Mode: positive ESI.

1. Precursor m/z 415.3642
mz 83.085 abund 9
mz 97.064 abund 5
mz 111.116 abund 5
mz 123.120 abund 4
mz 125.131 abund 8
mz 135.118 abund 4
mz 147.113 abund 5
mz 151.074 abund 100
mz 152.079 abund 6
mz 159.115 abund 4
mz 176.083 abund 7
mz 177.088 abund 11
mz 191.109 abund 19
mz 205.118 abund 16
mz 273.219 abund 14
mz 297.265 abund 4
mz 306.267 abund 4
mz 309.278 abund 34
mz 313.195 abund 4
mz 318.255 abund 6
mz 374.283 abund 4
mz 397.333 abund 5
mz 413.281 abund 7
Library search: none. Formula: undetermined. Small ions: 125.131 C9H17+, 83.085 C6H11+. Elutes at 469 s.

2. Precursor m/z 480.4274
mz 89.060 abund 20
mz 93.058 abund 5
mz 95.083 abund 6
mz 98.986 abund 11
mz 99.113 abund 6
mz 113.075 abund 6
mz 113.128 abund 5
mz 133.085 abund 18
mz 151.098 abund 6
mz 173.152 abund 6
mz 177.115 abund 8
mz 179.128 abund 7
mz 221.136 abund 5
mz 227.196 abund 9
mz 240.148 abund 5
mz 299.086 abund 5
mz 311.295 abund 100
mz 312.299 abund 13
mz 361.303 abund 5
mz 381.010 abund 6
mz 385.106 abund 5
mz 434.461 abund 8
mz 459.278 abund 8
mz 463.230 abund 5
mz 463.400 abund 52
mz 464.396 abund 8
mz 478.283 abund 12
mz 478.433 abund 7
Tentative composition C26H58NO6+. Another ion of the same compound would help confirm this. Some main peaks are unassigned, so the spectrum may be mixed. Elutes at 477 s.

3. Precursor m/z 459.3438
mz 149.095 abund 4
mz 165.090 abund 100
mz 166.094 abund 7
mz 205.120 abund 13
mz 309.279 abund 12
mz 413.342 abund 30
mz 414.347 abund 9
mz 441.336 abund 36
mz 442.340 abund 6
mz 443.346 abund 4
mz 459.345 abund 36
Ion C29H47O4+, likely [M+H]+ of C29H46O4; structure open. Class: Prenol lipids. Elutes at 468 s.
Annotated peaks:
  m/z 149.095 C10H13O+
  m/z 165.090 C10H13O2+
  m/z 205.120 C13H17O2+
  m/z 441.336 C29H45O3+ (H2O lost)
  m/z 459.345 precursor

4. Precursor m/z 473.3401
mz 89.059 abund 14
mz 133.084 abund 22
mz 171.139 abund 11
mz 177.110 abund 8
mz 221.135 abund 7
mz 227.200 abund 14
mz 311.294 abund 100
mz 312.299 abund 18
Likely Phylloquinone, CC(=CCC1=C(C)C(=O)c2ccccc2C1=O)CCCC(C)CCCC(C)CCCC(C)C or a close isomer (C31H46O2, [M+Na]+). This scan alone may not settle the call. Elutes at 475 s.
Possible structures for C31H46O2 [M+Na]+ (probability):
  Phylloquinone, CC(=CCC1=C(C)C(=O)c2ccccc2C1=O)CCCC(C)CCCC(C)CCCC(C)C, p=41%
  something else, p=59%
Annotated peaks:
  m/z 311.294 C20H39O2+ (C11H7Na lost)

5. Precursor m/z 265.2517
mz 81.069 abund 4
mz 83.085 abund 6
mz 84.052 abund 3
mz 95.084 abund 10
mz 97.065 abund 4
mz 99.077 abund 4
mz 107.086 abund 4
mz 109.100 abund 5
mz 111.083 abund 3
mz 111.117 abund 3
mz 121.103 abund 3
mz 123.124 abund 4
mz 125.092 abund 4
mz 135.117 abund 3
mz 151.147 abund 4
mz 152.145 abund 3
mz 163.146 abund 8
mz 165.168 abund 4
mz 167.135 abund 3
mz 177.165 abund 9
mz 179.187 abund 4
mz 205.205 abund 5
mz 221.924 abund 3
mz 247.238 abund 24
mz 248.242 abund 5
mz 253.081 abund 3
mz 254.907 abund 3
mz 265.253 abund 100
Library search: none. Formula: undetermined. Small ions: 163.146 C12H19+, 151.147 C11H19+, 135.117 C10H15+, 111.117 C8H15+, 109.100 C8H13+, 83.085 C6H11+, 81.069 C6H9+. Elutes at 463 s.

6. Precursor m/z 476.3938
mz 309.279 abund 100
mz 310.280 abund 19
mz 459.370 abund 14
Tentative composition C26H54NO6+. This scan alone may not settle the call. Some main peaks are unassigned, so the spectrum may be mixed. Elutes at 464 s.

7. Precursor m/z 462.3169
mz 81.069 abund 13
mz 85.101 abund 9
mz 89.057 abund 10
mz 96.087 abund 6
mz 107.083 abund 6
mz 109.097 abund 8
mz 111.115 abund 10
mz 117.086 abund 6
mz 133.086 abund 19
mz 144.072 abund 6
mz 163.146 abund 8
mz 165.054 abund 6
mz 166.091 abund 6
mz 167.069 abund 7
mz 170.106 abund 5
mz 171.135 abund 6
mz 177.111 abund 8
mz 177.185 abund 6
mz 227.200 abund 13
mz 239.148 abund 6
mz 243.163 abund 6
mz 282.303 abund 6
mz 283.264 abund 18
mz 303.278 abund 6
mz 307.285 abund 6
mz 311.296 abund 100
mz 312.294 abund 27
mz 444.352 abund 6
Tentative composition C27H44NO5+. This scan alone may not settle the call. Elutes at 478 s.

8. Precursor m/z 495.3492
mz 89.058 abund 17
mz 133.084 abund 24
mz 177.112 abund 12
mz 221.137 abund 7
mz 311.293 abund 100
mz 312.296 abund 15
Tentative composition C32H47O4+. This scan alone may not settle the call. Elutes at 475 s.
Annotated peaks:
  m/z 311.293 C20H39O2+ (C12H8O2 lost)

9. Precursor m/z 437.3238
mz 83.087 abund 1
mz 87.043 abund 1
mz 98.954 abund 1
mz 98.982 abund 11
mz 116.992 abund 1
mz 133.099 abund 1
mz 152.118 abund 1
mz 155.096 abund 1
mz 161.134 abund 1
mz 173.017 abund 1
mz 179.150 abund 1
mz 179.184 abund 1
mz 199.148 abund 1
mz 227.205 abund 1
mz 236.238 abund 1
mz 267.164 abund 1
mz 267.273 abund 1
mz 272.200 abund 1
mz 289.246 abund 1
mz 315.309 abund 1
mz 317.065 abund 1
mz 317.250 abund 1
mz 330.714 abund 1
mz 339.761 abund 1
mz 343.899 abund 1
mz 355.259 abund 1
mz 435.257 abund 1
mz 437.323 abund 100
Tentative composition C24H46NaO5+. Another ion of the same compound would help confirm this. Elutes at 465 s.
Annotated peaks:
  m/z 87.043 C4H7O2+
  m/z 133.099 C10H13+
  m/z 199.148 C15H19+
  m/z 289.246 C18H34NaO+ (C6H12O4 lost)
  m/z 437.323 precursor

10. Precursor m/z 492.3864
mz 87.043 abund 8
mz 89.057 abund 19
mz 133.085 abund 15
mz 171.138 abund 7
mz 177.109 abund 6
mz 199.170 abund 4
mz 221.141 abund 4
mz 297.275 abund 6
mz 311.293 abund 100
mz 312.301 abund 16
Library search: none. Tentative formulas, best first: C26H54NO7+ (score 0.19, explains 59%). Small ions: 171.138 C10H19O2+, 87.043 C4H7O2+. Elutes at 474 s.

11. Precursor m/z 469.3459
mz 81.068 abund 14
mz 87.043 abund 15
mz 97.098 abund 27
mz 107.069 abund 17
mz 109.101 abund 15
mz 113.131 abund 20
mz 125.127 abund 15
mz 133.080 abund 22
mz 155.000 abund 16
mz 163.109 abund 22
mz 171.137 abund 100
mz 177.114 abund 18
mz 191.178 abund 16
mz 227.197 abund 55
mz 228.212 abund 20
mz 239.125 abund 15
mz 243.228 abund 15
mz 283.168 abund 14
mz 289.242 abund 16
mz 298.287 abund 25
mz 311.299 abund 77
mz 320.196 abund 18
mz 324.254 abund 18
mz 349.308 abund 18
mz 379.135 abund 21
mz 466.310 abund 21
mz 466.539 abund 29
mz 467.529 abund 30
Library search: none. Formula: undetermined. Small ions: 113.131 C8H17+, 109.101 C8H13+, 107.069 C4H11O3+, 87.043 C4H7O2+. Elutes at 474 s.

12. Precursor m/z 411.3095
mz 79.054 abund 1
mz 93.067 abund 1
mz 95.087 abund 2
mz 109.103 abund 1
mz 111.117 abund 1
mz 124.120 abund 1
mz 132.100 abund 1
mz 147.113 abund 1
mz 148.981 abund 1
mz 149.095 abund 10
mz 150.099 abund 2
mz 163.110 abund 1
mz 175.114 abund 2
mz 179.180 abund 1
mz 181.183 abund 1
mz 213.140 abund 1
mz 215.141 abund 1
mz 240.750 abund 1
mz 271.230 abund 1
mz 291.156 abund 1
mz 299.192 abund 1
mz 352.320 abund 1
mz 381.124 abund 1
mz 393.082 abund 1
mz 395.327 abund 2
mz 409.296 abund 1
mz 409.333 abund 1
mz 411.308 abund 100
Tentative composition C24H43O5+. Elutes at 459 s.
Annotated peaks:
  m/z 79.054 C6H7+
  m/z 149.095 C10H13O+
  m/z 163.110 C11H15O+
  m/z 215.141 C15H19O+ (C9H24O4 lost)
  m/z 411.308 precursor

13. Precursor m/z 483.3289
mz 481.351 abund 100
Tentative composition C25H48NaO7+. Another ion of the same compound would help confirm this. Some main peaks are unassigned, so the spectrum may be mixed. Elutes at 467 s.

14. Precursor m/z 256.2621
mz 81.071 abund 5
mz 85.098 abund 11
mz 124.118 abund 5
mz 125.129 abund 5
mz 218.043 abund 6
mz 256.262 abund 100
Tentative composition C16H34NO+. Elutes at 468 s.

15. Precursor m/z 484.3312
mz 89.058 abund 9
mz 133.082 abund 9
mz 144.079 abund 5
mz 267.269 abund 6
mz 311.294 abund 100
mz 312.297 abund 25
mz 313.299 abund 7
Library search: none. Formula: undetermined. Small ions: 144.079 C10H10N+, 89.058 C4H9O2+. Elutes at 475 s.

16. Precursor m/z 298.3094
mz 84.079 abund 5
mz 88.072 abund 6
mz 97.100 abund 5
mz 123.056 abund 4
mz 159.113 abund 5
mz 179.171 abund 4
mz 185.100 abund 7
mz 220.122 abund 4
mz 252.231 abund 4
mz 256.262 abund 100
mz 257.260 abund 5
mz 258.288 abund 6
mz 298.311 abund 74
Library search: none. Tentative formulas, best first: C19H40NO+ (score 0.56, explains 31%). The first would be C19H39NO as [M+H]+. Assuming C19H40NO+: fragments: 256.262 C16H34NO+, 97.100 C7H13+, 84.079 C5H10N+. Losses from the precursor: C3H6 to 256.262. Elutes at 475 s.

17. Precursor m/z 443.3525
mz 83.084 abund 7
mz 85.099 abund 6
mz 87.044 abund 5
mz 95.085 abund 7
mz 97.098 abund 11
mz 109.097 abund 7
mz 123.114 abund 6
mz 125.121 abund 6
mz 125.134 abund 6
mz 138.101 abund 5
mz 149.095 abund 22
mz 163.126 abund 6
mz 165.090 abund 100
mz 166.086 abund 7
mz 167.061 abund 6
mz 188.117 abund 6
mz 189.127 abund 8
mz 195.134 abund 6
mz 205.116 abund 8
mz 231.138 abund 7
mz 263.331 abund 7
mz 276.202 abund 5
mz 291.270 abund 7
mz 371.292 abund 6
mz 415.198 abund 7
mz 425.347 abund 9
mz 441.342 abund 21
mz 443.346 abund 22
Tentative composition C29H47O3+. Elutes at 466 s.
Annotated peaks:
  m/z 83.084 C6H11+
  m/z 87.044 C4H7O2+
  m/z 95.085 C7H11+
  m/z 149.095 C10H13O+
  m/z 165.090 C10H13O2+
  m/z 189.127 C13H17O+
  m/z 371.292 C25H39O2+ (C4H8O lost)

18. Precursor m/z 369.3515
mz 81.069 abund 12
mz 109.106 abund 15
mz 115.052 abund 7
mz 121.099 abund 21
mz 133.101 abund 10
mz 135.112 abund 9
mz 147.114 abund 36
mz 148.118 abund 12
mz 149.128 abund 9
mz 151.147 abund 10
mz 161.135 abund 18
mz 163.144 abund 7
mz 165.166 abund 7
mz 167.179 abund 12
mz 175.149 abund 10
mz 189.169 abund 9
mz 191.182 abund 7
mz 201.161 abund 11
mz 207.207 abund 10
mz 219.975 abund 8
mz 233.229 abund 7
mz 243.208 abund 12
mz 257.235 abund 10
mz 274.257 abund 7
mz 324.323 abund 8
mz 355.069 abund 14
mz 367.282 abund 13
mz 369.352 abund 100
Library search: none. Formula: undetermined. Small ions: 151.147 C11H19+, 133.101 C10H13+, 81.069 C6H9+. Elutes at 462 s.

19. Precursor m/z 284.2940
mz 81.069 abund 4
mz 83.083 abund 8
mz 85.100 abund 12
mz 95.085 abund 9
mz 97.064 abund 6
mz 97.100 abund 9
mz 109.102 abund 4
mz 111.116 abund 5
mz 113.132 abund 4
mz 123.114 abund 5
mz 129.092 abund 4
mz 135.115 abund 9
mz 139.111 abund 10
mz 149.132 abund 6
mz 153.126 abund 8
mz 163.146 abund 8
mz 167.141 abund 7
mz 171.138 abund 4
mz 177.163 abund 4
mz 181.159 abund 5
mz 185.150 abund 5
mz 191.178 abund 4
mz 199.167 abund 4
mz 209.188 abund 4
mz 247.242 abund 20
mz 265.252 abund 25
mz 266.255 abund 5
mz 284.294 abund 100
The ion is C18H38NO+. Elutes at 461 s.

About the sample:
Sample origin: Homo sapiens
Acquired on: maXis impact HD
This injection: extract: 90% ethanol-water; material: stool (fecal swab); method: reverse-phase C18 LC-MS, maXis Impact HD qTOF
Data set: American Gut Phase 1 - Metabolomics
Keywords: human, stool, fecal, metabolome
Repository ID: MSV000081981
